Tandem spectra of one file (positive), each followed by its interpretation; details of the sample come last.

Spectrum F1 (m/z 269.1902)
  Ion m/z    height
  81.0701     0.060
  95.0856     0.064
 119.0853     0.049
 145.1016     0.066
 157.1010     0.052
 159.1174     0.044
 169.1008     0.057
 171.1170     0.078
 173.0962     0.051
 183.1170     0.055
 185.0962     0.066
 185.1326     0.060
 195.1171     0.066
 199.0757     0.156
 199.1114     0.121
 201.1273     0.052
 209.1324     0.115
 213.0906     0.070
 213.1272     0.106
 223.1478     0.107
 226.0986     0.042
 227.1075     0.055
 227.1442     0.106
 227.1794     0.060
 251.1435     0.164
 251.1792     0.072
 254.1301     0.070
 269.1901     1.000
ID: Precursor loses H2O to 251.1792, C3H6 to 227.1442, C2H6O to 223.1478, C4H8 to 213.1272. Ion formula probably C19H25O+. It comes off at 6.6 min.
Candidates for C19H24O [M+H]+, with the chance of each: 14% CC12CCC3C(=CC=C4CCCCC43C)C1=CC(=O)C2 | 5% CC12CCC3C(=CC=C4C=CCCC43C)C1CCC2=O | 81% something else

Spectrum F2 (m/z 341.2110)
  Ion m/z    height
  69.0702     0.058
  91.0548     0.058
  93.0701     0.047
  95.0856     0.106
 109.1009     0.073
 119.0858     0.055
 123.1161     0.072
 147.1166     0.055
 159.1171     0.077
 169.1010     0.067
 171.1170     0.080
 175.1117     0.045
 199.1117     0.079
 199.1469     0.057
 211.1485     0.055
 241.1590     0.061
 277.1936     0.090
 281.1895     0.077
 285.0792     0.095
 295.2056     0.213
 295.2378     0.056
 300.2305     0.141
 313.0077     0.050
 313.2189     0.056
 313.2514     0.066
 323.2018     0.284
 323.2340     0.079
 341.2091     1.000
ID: Precursor loses CH2O2 to 295.2056, C2H4O2 to 281.1895. Peaks explained: 295.2056 C21H27O+, 199.1117 C14H15O+, 171.1170 C13H15+, 95.0856 C7H11+. Ion formula C22H29O3+; adduct and structure open. It comes off at 6.6 min.
Candidates for C22H30O4 [M+H-H2O]+, with the chance of each: 4% Indoxamycin B, CC=C(C)C1OC2C(C)=CC(C=CC(=O)O)(CO)C3C(C)=CC1(C)C23C | 4% Indoxamycin F, C=C1C(O)C(C)(C=CC(=O)O)C2C(C)=CC3(C)C(C(C)=CC)OC1C23C | 4% Indoxamycin C, CC=C(C)C1OC2C(CO)=CC(C)(C=CC(=O)O)C3C(C)=CC1(C)C23C | 88% something else

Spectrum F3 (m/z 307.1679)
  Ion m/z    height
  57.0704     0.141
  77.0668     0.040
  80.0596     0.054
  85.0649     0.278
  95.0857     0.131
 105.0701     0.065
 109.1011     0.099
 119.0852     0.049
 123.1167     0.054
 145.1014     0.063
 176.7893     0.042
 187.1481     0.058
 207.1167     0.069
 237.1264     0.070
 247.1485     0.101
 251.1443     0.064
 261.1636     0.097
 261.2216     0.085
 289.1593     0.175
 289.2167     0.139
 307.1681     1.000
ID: Precursor loses CH2O2 to 261.1636. Ion formula probably C19H24NaO2+. This ion alone may not settle the call. It comes off at 6.6 min.

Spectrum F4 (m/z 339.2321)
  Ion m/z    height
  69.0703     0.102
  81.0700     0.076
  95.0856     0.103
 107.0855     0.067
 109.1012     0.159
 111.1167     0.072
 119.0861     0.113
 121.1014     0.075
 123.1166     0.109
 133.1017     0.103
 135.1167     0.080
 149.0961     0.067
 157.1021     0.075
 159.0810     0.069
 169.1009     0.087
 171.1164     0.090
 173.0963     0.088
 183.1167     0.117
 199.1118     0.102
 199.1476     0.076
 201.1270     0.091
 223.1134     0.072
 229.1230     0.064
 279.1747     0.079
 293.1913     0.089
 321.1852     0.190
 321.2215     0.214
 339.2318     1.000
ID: Precursor loses H2O to 321.2215, C2H6O to 293.1913. Peaks explained: 321.2215 C23H29O+, 109.1012 C8H13+. Ion formula probably C23H31O2+. It comes off at 6.7 min.

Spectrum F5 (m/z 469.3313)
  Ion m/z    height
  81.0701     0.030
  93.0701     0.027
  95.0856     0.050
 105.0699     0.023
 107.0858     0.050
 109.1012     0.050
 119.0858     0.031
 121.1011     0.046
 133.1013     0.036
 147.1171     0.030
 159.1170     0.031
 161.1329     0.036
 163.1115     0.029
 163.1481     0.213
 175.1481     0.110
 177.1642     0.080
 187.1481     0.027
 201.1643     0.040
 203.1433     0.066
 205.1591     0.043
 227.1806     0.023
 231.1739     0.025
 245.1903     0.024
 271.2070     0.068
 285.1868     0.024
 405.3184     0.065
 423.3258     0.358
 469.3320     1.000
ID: Precursor loses CH2O2 to 423.3258. Assigned ions: 423.3258 C29H43O2+, 175.1481 C13H19+, 163.1481 C12H19+. [M+H]+ of C30H44O4; best candidate, uncertain: 3-oxoglycyrrhetinic acid, CC1(C(=O)O)CCC2(C)CCC3(C)C(=CC(=O)C4C5(C)CCC(=O)C(C)(C)C5CCC43C)C2C1. It comes off at 6.7 min.
Candidates for C30H44O4 [M+H]+, with the chance of each: 61% 3-oxoglycyrrhetinic acid, CC1(C(=O)O)CCC2(C)CCC3(C)C(=CC(=O)C4C5(C)CCC(=O)C(C)(C)C5CCC43C)C2C1 | 11% CC1CCC2(C(=O)O)CCC3(C)C(C(=O)C=C4C5(C)CCC(=O)C(C)(C)C5CCC43C)C2C1C | 11% CC1(C)CCC2(C(=O)O)CCC3(C)C(C(=O)CC4C5(C)C=CC(=O)C(C)(C)C5CCC43C)C2C1 | 6% CC1(C)CCC2(C(=O)O)CCC3(C)C(C(=O)C=C4C5(C)CC6OC6C(C)(C)C5CCC43C)C2C1 | 11% something else

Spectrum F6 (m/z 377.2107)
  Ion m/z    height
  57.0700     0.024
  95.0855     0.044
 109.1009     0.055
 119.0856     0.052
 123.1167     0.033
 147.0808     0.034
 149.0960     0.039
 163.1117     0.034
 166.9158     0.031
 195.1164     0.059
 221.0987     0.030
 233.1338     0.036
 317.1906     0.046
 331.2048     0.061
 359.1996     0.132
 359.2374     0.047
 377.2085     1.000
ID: Precursor loses H2O to 359.1996, CH2O2 to 331.2048, C2H4O2 to 317.1906. Ranked ion formulas (unconfirmed): C25H29O3+ (78% of fragment height); C17H33N2O5S+ (78% of fragment height). If C25H29O3+: main product ions: 359.1996 C25H27O2+, 331.2048 C24H27O+, 195.1164 C15H15+, 109.1009 C8H13+. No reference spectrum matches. It comes off at 6.7 min.

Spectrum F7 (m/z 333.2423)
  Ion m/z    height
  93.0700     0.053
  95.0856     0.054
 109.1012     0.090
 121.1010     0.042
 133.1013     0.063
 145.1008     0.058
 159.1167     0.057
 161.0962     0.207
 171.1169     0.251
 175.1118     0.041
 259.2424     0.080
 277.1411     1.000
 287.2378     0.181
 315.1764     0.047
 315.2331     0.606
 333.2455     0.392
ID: Precursor loses CH2O2 to 287.2378. Ion formula C21H33O3+; adduct and structure open. Class: Steroids and steroid derivatives. It comes off at 6.7 min.
Candidates for C21H32O3 [M+H]+, with the chance of each: 43% 21-Hydroxypregnenolone, CC12CCC(O)CC1=CCC1C2CCC2(C)C(C(=O)CO)CCC12 | 57% something else

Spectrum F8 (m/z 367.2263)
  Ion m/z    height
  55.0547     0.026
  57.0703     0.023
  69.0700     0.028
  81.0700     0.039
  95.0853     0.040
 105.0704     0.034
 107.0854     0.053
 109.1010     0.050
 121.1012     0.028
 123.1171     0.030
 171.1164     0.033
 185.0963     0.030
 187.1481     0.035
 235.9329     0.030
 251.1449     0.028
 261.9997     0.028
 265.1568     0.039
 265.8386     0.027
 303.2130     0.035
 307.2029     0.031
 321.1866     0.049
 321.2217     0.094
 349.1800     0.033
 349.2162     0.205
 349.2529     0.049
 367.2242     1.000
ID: Precursor loses H2O to 349.2162, CH2O2 to 321.2217. Small ions: 171.1164 C13H15+, 123.1171 C9H15+, 121.1012 C9H13+, 109.1010 C8H13+, 107.0854 C8H11+, 105.0704 C8H9+, 95.0853 C7H11+, 81.0700 C6H9+. Ranked ion formulas (unconfirmed): C24H31O3+ (60% of fragment height). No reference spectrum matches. It comes off at 6.7 min.

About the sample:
Source given for the study: environmental samples
MS platform: Q Exactive
Method: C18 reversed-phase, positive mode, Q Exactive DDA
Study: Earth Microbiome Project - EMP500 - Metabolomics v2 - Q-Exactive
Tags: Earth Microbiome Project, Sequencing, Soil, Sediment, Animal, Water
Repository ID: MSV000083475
